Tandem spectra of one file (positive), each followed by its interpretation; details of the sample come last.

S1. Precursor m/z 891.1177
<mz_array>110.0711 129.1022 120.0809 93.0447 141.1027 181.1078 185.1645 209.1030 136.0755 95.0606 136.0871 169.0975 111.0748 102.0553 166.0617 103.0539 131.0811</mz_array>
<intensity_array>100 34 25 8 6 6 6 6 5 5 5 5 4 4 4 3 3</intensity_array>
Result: By mass alone: 136.0755 C8H10NO+, 129.1022 C6H13N2O+, 120.0809 C8H10N+, 110.0711 C5H8N3+, 93.0447 C5H5N2+. The spectrum may be mixed. RT = 13.1 min Collision energy 50.

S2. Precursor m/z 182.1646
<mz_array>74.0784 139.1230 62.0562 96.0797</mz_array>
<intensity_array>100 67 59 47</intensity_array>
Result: Ion formula probably C10H20N3+. This scan alone may not settle the call. Much of the strong signal is not assigned to this ion. The spectrum may be mixed. RT = 13.1 min Collision energy 50.

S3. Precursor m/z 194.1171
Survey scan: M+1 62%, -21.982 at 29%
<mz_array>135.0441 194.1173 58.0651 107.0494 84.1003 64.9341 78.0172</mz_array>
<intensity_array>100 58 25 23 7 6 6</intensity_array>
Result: Neutral losses: C3H9N to 135.0441. By mass alone: 107.0494 C7H7O+, 58.0651 C3H8N+. RT = 13.1 min Collision energy 50.

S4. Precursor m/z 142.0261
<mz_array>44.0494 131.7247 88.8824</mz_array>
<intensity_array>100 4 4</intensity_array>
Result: Likely Ethanolamine phosphate, NCCOP(=O)(O)O (C2H8NO4P, [M+H]+). This scan alone may not settle the call. (p = 0.71). RT = 13.1 min Collision energy 50.
Ranked candidates for C2H8NO4P [M+H]+: Ethanolamine phosphate, NCCOP(=O)(O)O, p=0.71; not listed, p=0.29
Peak assignments: 44.0494 C2H6N+

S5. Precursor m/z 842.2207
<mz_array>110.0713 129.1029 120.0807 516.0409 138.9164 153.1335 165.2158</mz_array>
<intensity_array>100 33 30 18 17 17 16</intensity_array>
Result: By mass alone: 120.0807 C8H10N+, 110.0713 C5H8N3+. The spectrum may be mixed. RT = 13.1 min Collision energy 50.

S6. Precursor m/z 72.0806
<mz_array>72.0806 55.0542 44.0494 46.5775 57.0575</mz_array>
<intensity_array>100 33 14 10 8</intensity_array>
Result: Likely formula C4H9N ([M+H]+, ion C4H10N+). (p = 0.90). RT = 13.1 min Collision energy 50.
Ranked candidates: Pyrrolidine, C1CCNC1 as [M+H]+, p=0.21; 1-amino-2-methylpropan-2-ol, CC(C)(O)CN as [M+H-H2O]+, p=0.05; not listed, p=0.74
Peak assignments: 72.0806 precursor; 55.0542 C4H7+; 44.0494 C2H6N+

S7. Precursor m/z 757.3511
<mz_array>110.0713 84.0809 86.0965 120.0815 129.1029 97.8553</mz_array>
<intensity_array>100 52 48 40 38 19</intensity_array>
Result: By mass alone: 110.0713 C5H8N3+, 86.0965 C5H12N+, 84.0809 C5H10N+. RT = 13.1 min Collision energy 50.

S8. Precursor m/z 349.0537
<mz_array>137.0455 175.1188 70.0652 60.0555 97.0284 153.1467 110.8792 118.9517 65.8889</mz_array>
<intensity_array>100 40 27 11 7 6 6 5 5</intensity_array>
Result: [M+H]+ of C10H13N4O8P; a weak lead is Inosine-5'-monophosphate, O=c1nc[nH]c2c1ncn2C1OC(COP(=O)(O)O)C(O)C1O or something close to it. (p = 0.57) The spectrum may be mixed. RT = 13.1 min Collision energy 50.
Ranked candidates for C10H13N4O8P [M+H]+: Inosine-5'-monophosphate, O=c1nc[nH]c2c1ncn2C1OC(COP(=O)(O)O)C(O)C1O, p=0.32; O=P(O)(O)OCC1OC(Oc2ncnc3nc[nH]c23)C(O)C1O, p=0.04; Inosine 2'-phosphate, O=c1nc[nH]c2c1ncn2C1OC(CO)C(O)C1OP(=O)(O)O, p=0.04; inosine 3'-monophosphate, O=P(O)(O)OC1C(CO)OC(n2cnc3c(O)ncnc32)C1O, p=0.03; not listed, p=0.57
Peak assignments: 137.0455 C5H5N4O+; 97.0284 C5H5O2+; 70.0652 C4H8N+

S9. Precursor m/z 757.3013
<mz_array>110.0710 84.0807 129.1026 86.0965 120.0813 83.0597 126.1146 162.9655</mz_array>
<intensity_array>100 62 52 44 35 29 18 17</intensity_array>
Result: By mass alone: 129.1026 C6H13N2O+, 110.0710 C5H8N3+, 86.0965 C5H12N+, 84.0807 C5H10N+. The spectrum may be mixed. RT = 13.1 min Collision energy 50.

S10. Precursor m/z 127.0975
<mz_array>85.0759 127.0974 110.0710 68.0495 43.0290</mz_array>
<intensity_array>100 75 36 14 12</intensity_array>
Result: Likely formula C5H10N4 ([M+H]+, ion C5H11N4+). Class: Organonitrogen compounds. (p = 0.87). RT = 13.1 min Collision energy 50.
Ranked candidates for C5H10N4 [M+H]+: 2-(3-cyanopropyl)guanidine, N#CCCCN=C(N)N, p=0.49; 5,6-dihydro-1H-pyridazine-2-carboximidamide, N=C(N)N1C=CCCN1, p=0.04; not listed, p=0.47
Peak assignments: 127.0974 precursor; 110.0710 C5H8N3+; 85.0759 C4H9N2+; 68.0495 C4H6N+

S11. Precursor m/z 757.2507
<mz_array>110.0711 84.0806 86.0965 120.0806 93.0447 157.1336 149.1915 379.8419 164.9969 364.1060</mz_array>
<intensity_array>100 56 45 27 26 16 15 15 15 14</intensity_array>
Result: By mass alone: 157.1336 C8H17N2O+, 120.0806 C8H10N+, 110.0711 C5H8N3+, 93.0447 C5H5N2+, 86.0965 C5H12N+, 84.0806 C5H10N+. The spectrum may be mixed. RT = 13.1 min Collision energy 50.

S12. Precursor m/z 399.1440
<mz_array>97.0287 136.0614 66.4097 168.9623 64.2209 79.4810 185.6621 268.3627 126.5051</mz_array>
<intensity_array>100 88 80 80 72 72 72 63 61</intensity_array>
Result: Ion formula probably C15H23N6O5S+. Much of the strong signal is not assigned to this ion. RT = 13.1 min Collision energy 50.

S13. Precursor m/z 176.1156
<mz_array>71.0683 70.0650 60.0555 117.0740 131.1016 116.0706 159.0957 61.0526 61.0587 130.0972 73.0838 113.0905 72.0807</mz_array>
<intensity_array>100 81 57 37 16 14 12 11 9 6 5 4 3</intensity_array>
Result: By mass alone: 130.0972 C5H12N3O+, 116.0706 C5H10NO2+, 70.0650 C4H8N+. The spectrum may be mixed. RT = 13.1 min Collision energy 50.

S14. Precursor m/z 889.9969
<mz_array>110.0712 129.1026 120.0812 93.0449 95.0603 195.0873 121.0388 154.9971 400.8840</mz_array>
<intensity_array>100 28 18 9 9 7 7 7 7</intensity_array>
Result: By mass alone: 129.1026 C6H13N2O+, 110.0712 C5H8N3+, 95.0603 C5H7N2+, 93.0449 C5H5N2+. RT = 13.1 min Collision energy 50.

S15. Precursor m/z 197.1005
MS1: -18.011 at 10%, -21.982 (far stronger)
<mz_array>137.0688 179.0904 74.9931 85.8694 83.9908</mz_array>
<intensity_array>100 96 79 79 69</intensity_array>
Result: Likely formula C6H14N4O2 ([M+Na]+, ion C6H14N4NaO2+). Much of the strong signal is not assigned to this ion. RT = 13.1 min Collision energy 50.

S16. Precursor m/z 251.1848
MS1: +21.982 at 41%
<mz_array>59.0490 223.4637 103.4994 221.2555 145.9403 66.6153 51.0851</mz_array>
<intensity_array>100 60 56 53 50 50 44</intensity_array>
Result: Ion formula probably C12H27O5+. Much of the strong signal is not assigned to this ion. RT = 13.1 min Collision energy 50.

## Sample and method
Source: Plasmodium falciparum in human red blood cells
MS platform: Thermo Orbitrap Exploris 240
Health: infected
Treatment: vehicle (DMSO)
Strain: PfD7-GFP
Material: red blood cells
Time: 8 h
This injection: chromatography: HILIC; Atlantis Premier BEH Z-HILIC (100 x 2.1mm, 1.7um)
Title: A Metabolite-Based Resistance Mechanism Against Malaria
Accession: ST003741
